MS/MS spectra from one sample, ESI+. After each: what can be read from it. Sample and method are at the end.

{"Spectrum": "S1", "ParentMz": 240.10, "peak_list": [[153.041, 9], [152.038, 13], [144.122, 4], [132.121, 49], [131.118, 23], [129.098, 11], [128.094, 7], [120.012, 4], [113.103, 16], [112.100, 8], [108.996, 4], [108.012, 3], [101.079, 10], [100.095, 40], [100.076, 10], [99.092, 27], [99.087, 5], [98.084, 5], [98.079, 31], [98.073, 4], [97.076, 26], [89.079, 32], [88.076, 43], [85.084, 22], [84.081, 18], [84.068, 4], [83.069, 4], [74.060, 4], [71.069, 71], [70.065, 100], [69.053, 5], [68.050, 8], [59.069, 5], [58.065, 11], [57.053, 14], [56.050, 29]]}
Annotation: By mass alone: 131.118 C6H15N2O+, 100.076 C5H10NO+, 99.092 C5H11N2+, 97.076 C5H9N2+, 88.076 C4H10NO+, 84.081 C5H10N+, 70.065 C4H8N+, 68.050 C4H6N+, 58.065 C3H8N+, 56.050 C3H6N+. Elutes at 21.8 min.

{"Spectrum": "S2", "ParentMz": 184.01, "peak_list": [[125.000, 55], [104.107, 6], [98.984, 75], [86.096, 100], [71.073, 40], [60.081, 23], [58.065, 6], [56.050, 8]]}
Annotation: No annotation. Elutes at 21.8 min.

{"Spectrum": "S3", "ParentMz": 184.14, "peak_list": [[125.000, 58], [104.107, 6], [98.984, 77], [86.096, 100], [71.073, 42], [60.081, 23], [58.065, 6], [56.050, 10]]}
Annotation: Unknown. Elutes at 21.9 min.

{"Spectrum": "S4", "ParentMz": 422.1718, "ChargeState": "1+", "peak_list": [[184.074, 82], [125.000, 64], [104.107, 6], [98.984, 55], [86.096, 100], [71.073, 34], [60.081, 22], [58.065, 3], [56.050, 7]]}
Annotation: By mass alone: 104.107 C5H14NO+, 86.096 C5H12N+, 60.081 C3H10N+, 56.050 C3H6N+. Elutes at 21.9 min.

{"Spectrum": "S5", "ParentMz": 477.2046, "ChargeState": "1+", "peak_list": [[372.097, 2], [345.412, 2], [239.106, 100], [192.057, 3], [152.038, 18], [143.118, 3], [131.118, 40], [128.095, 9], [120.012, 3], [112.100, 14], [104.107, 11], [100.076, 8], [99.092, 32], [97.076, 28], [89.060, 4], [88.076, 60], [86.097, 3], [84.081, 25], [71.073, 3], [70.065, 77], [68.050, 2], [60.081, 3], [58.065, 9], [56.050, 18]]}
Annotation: Possibly a dimer of the ion at 239.106. By mass alone: 131.118 C6H15N2O+, 104.107 C5H14NO+, 100.076 C5H10NO+, 99.092 C5H11N2+, 97.076 C5H9N2+, 88.076 C4H10NO+, 84.081 C5H10N+, 70.065 C4H8N+, 58.065 C3H8N+, 56.050 C3H6N+. Elutes at 21.9 min.

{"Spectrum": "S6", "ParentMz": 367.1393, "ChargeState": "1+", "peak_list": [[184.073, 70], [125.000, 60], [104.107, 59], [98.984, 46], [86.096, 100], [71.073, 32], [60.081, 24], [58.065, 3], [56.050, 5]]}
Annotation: Possibly a dimer of the ion at 184.073. By mass alone: 104.107 C5H14NO+, 86.096 C5H12N+, 60.081 C3H10N+, 56.050 C3H6N+. Elutes at 21.9 min.

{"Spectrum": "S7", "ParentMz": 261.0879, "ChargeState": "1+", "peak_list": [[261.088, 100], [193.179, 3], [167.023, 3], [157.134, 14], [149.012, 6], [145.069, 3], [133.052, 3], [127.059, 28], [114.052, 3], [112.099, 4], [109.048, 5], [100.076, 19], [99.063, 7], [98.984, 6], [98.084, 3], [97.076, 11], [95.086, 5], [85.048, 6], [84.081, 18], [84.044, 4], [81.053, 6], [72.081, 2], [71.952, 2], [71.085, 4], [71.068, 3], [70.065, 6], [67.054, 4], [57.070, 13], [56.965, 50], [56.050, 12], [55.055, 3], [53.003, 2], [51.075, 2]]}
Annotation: By mass alone: 97.076 C5H9N2+, 95.086 C7H11+, 84.044 C4H6NO+, 71.085 C5H11+, 70.065 C4H8N+, 67.054 C5H7+, 57.070 C4H9+, 56.050 C3H6N+, 55.055 C4H7+. Elutes at 21.9 min.

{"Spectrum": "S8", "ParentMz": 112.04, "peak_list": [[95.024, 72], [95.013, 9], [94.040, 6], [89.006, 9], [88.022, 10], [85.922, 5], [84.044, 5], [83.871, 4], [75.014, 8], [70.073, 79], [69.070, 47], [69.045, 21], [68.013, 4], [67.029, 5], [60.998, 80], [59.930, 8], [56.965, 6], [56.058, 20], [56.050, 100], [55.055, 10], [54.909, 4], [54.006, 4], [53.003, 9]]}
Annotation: By mass alone: 95.013 C5H3O2+, 67.029 C3H3N2+, 56.050 C3H6N+. Elutes at 22.0 min.

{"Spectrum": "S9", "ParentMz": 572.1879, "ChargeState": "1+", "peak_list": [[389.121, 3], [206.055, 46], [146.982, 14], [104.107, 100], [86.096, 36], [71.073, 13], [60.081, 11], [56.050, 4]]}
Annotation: By mass alone: 104.107 C5H14NO+, 86.096 C5H12N+, 60.081 C3H10N+. Elutes at 22.0 min.

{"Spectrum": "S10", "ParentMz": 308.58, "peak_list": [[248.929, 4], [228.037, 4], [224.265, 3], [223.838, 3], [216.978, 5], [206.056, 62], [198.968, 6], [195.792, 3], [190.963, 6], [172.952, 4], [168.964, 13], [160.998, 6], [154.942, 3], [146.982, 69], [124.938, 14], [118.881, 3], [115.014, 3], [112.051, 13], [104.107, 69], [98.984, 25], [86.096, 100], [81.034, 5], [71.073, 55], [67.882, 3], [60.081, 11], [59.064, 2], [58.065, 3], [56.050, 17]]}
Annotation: By mass alone: 104.107 C5H14NO+, 86.096 C5H12N+, 60.081 C3H10N+, 56.050 C3H6N+. Elutes at 22.0 min.

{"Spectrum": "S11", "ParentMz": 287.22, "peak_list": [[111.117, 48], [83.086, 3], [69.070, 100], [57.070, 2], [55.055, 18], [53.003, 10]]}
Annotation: By mass alone: 111.117 C8H15+, 69.070 C5H9+, 55.055 C4H7+. Elutes at 22.0 min.

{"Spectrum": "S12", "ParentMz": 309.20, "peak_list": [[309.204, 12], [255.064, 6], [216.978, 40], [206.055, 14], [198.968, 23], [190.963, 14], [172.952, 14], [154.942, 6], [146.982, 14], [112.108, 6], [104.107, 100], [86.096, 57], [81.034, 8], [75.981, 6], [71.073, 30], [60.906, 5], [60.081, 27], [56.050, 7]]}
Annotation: By mass alone: 104.107 C5H14NO+, 86.096 C5H12N+, 81.034 C5H5O+, 60.081 C3H10N+, 56.050 C3H6N+. Elutes at 22.0 min.

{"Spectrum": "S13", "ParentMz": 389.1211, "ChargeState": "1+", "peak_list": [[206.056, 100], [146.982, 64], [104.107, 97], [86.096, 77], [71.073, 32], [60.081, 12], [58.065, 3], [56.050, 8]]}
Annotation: By mass alone: 104.107 C5H14NO+, 86.096 C5H12N+, 60.081 C3H10N+, 56.050 C3H6N+. Elutes at 22.0 min.

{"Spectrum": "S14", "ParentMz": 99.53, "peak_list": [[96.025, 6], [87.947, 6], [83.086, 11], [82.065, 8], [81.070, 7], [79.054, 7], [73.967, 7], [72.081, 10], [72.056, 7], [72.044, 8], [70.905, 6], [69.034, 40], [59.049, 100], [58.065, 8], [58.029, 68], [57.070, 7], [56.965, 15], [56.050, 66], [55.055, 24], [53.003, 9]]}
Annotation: Unassigned. Elutes at 22.1 min.

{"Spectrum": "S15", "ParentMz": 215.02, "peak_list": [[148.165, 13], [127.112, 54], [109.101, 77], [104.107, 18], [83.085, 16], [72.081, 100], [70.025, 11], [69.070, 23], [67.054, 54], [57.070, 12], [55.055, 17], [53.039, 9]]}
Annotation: By mass alone: 67.054 C5H7+, 55.055 C4H7+, 53.039 C4H5+. Elutes at 22.1 min.

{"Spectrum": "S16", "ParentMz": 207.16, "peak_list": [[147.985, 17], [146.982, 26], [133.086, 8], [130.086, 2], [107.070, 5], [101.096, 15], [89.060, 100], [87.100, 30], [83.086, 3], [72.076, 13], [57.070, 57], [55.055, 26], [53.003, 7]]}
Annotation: By mass alone: 133.086 C6H13O3+, 107.070 C4H11O3+, 101.096 C6H13O+, 89.060 C4H9O2+, 57.070 C4H9+. Elutes at 22.1 min.

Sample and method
Instrument: Q Exactive
Study design: Reference metabolite standards were measured by pHILIC and HILIC LC-MS and MS/MS for metabolite identification. Standards were split into three mixtures to limit solubility, co-elution and isomer problems.
Sample metadata: material: metabolite standard mixture 2 (amino acids, organic acids, sugars, lactones, carnitine, choline); run type: standard; method: MS/MS fragmentation, positive mode
Project: Glasgow Polyomics Metabolite Standards (mainly amino acid, sugar, nucleotide, and TCA cycle metabolism) measured with pHILIC and HILIC gradients
Tags: Metabolite Standards, Reference Compounds, Amino acids, Sugars, TCA cycle intermediates, pHILIC
